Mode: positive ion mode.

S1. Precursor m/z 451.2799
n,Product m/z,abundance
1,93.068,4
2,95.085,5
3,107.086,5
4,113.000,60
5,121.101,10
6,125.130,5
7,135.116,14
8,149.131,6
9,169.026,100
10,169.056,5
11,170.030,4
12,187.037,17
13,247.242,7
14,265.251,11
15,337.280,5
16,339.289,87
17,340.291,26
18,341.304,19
Tentatively CCCCCCCCC=CCCCCCCCC(=O)OCC(O)COP(=O)(O)OC or a related isomer (C22H43O7P, [M+H]+). Class: Glycerophospholipids. It comes off at 11.0 min.
Annotated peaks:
  m/z 95.085 C7H11+
  m/z 107.086 C8H11+
  m/z 113.000 CH6O4P+
  m/z 121.101 C9H13+
  m/z 135.116 C10H15+
  m/z 149.131 C11H17+
  m/z 169.026 C4H10O5P+
  m/z 247.242 C18H31+
  m/z 265.251 C18H33O+
  m/z 339.289 C21H39O3+
  m/z 341.304 C21H41O3+
Structure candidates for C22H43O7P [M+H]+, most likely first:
  0.50 CCCCCCCCC=CCCCCCCCC(=O)OCC(O)COP(=O)(O)OC
  0.08 CCCCCCCCC=CCCCCCCCC(=O)OC(CO)COP(=O)(O)OC
  0.42 other

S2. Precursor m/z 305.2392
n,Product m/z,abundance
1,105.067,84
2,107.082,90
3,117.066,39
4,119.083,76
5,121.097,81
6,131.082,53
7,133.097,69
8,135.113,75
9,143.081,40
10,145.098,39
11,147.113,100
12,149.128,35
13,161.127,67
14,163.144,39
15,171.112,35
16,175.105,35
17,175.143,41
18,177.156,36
Unassigned. It comes off at 11.1 min.

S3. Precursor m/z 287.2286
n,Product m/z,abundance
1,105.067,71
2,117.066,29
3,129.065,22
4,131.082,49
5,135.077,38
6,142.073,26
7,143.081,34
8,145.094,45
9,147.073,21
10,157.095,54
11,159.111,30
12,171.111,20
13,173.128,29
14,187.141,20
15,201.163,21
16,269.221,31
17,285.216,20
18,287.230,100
Unknown. It comes off at 11.1 min.

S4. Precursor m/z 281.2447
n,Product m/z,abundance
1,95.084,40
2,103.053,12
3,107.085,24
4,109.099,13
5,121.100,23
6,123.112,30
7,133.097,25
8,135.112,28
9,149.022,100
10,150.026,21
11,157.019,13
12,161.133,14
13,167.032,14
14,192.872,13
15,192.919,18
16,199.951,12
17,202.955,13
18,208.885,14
Best ion formula, uncertain: C18H33O2+. This scan alone may not settle the call. Some main peaks are unassigned, so the spectrum may be mixed. It comes off at 11.4 min.

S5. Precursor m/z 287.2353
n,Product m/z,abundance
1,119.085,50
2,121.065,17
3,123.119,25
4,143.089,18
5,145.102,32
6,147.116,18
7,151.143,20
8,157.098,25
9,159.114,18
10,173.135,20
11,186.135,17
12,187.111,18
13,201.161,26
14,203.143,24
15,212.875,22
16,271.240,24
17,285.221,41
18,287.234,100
The ion is C20H31O+. It comes off at 11.7 min.

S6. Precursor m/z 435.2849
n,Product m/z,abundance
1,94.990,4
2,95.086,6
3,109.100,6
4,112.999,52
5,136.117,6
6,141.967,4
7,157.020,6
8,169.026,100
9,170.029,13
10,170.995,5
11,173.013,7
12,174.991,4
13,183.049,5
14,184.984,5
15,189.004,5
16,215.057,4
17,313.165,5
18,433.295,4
Best ion formula, uncertain: C22H44O6P+. It comes off at 11.7 min.
Annotated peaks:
  m/z 94.990 CH4O3P+
  m/z 95.086 C7H11+
  m/z 109.100 C8H13+
  m/z 112.999 CH6O4P+
  m/z 169.026 C4H10O5P+
Structure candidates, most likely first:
  0.08 CCCCCCCCCCCCCCCCCC(=O)OCC(O)COP(=O)(O)OC as [M+H-H2O]+
  0.04 (4-octadecanoyloxy-3-oxobutyl)phosphonic acid, CCCCCCCCCCCCCCCCCC(=O)OCC(=O)CCP(=O)(O)O as [M+H]+
  0.88 other

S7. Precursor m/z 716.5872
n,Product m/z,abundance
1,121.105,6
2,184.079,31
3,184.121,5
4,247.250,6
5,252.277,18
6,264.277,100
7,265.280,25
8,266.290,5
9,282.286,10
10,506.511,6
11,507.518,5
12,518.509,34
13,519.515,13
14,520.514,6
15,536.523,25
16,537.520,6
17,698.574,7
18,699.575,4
Best ion formula, uncertain: C44H78NO6+. This scan alone may not settle the call. Some main peaks are unassigned, so the spectrum may be mixed. It comes off at 12.9 min.

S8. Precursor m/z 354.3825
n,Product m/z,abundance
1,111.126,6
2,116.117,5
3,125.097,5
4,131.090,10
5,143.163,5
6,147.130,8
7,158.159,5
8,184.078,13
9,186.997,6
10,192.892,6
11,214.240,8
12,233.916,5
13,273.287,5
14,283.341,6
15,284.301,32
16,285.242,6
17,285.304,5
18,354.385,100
Fragments with one fitting formula: 125.097 C8H13O+, 116.117 C5H14N3+. It comes off at 13.1 min.

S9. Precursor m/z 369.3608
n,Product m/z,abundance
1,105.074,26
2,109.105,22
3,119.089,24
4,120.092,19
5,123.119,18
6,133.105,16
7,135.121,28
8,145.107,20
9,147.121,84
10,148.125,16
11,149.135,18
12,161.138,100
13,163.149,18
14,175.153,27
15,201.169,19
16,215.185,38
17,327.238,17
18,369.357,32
Fragments with one fitting formula: 145.107 C5H13N4O+. It comes off at 13.5 min.

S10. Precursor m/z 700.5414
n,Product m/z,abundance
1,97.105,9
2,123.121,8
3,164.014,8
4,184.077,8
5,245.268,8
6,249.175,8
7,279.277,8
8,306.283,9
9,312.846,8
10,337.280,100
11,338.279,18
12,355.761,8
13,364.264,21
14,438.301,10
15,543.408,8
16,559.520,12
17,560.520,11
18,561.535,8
Mass differences fit C2H8NO4P to 559.520. It comes off at 13.7 min.

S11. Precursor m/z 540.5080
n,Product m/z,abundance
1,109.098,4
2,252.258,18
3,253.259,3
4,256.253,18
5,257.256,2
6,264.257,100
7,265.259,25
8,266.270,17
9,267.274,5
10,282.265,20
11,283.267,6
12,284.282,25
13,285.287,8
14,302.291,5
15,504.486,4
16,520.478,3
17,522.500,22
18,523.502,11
Mass differences fit H2O to 522.500. Formula candidates: C32H66N3O3+ (63% of fragment height). It comes off at 14.1 min.

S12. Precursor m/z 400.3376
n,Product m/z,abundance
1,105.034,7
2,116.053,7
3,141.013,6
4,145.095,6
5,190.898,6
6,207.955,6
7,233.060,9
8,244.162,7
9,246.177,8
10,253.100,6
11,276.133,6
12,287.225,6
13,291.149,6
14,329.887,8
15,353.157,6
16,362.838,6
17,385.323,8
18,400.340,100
Best ion formula, uncertain: C23H46NO4+. This scan alone may not settle the call. It comes off at 14.1 min.

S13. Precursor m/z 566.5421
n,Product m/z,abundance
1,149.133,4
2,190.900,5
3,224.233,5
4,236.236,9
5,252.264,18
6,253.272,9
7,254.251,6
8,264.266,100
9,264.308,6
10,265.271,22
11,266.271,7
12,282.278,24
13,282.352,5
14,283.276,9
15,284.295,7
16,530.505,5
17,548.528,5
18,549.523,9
Formula candidates: C38H68N3+ (31% of fragment height). It comes off at 14.4 min.

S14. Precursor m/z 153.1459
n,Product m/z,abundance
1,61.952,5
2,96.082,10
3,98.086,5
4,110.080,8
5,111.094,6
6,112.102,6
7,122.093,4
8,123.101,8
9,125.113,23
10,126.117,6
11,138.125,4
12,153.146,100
Mass differences fit C2H4 to 125.113. It comes off at 15.3 min.

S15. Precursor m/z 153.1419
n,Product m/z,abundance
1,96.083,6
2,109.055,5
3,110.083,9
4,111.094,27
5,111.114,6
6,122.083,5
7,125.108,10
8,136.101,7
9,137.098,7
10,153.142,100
Mass differences fit C3H6 to 111.094. It comes off at 15.9 min.

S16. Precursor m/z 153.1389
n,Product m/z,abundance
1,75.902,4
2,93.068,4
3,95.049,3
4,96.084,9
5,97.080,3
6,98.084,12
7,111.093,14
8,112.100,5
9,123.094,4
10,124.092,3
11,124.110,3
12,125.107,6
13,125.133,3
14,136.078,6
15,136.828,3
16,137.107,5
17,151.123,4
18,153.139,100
The ion is C9H17N2+. It comes off at 16.2 min.

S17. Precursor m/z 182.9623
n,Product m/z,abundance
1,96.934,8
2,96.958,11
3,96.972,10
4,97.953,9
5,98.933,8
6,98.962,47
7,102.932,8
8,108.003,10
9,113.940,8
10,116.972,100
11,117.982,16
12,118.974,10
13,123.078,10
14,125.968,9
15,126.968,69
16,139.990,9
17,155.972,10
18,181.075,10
Likely inorganic or metal-containing ion. This scan alone may not settle the call. It comes off at 16.3 min.

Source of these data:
Organism or sample type: Homo sapiens
Acquired on: maXis
Preparation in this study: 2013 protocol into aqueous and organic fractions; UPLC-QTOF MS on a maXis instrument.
Method: aqueous extract, maXis
Material: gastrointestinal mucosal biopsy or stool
Study: Human dataset
